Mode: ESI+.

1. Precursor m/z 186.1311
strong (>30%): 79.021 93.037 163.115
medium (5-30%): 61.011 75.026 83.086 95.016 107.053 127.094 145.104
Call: No confident formula. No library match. RT = 3.5 min

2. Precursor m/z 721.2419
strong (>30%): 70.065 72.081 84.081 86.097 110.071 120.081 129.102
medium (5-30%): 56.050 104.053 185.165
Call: No confident formula. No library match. RT = 3.9 min

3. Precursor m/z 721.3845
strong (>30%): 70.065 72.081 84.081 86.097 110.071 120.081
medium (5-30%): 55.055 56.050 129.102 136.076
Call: No confident formula. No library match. RT = 3.9 min

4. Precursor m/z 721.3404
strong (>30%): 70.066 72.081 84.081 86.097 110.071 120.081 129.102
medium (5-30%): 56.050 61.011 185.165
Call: No confident formula. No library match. RT = 3.9 min

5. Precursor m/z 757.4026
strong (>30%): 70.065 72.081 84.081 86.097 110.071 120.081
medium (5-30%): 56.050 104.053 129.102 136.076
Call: No confident formula. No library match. RT = 3.9 min

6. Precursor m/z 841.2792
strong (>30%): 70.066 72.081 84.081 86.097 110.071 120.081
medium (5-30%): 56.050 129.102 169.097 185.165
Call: No confident formula. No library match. RT = 3.9 min

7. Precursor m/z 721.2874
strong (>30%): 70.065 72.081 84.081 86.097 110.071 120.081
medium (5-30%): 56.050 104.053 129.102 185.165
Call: No confident formula. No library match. RT = 3.9 min

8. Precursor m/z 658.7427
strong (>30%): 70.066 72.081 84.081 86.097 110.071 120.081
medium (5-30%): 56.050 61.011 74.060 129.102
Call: No confident formula. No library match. RT = 3.9 min

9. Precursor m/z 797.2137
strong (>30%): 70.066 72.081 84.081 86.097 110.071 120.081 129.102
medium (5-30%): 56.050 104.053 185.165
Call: No confident formula. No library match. RT = 4.0 min

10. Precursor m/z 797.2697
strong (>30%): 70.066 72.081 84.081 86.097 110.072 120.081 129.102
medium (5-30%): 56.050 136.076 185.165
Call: No confident formula. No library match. RT = 4.0 min

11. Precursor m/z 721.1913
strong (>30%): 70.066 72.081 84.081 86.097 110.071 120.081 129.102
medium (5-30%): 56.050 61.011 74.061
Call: No confident formula. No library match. RT = 4.0 min

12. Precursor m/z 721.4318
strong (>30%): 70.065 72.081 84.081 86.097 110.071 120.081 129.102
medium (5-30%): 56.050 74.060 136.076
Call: No confident formula. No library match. RT = 4.0 min

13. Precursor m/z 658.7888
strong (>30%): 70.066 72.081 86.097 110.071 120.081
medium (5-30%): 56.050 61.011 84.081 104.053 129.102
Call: No confident formula. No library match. RT = 4.0 min

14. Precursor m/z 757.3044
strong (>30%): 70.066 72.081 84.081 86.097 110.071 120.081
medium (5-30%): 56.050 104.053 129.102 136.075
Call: No confident formula. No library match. RT = 4.0 min

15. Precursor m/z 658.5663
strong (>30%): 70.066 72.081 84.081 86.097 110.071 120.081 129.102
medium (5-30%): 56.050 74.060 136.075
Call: No confident formula. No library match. RT = 4.0 min

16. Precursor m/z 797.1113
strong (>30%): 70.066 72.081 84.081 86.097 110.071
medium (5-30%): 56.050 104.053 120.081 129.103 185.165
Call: No confident formula. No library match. RT = 4.0 min

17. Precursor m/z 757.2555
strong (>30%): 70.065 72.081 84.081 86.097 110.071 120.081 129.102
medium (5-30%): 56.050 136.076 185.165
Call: No confident formula. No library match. RT = 4.0 min

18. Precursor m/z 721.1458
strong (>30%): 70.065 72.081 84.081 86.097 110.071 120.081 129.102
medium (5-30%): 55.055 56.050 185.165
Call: No confident formula. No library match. RT = 4.0 min

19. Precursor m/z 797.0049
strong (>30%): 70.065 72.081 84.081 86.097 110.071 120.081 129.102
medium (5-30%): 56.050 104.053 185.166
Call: No confident formula. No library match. RT = 4.1 min

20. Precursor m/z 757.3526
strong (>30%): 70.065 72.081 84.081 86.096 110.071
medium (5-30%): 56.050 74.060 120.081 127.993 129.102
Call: No confident formula. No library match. RT = 4.2 min

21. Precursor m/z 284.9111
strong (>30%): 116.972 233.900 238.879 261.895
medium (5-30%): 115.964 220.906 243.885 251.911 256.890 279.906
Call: Reads as inorganic or metal-containing ion. Confidence 0.80. RT = 5.6 min

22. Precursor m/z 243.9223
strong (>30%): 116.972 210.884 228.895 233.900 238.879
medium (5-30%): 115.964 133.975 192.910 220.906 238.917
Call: Reads as inorganic or metal-containing ion. Confidence 0.80. RT = 5.9 min

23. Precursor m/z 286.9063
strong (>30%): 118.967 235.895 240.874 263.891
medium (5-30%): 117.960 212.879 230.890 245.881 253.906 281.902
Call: Reads as inorganic or metal-containing ion. Confidence 0.80. RT = 6.4 min

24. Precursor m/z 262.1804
strong (>30%): 262.180 [C16H24NO2+ precursor]
medium (5-30%): 57.070 [C4H9+] 58.066 [C3H8N+] 189.091 [C12H13O2+ (C4H11N lost)]
weak (<5%): 59.899 71.935
Call: Ion formula C16H24NO2+; adduct and structure open. Confidence 0.99. RT = 10.2 min.
Structure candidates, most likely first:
- Axomadol, COc1cccc(C2(O)CC(O)CCC2CN(C)C)c1 as [M+H-H2O]+, p=0.24
- C#CCOc1ccccc1OCCCNC(C)(C)C as [M+H]+ (in silico), p=0.03
- none of these, p=0.73

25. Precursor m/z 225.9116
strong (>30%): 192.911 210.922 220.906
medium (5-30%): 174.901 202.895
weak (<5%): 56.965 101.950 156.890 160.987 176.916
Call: Reads as inorganic or metal-containing ion. Confidence 0.80. RT = 10.3 min

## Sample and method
Organism or sample type: Homo sapiens
MS platform: Q Exactive
Time: day 0 of diet
Clinical group: rheumatoid arthritis
Material: blood plasma
Treatment: Rox diet
Study: Pilot Data - Human Rheumatoid arthritis
MassIVE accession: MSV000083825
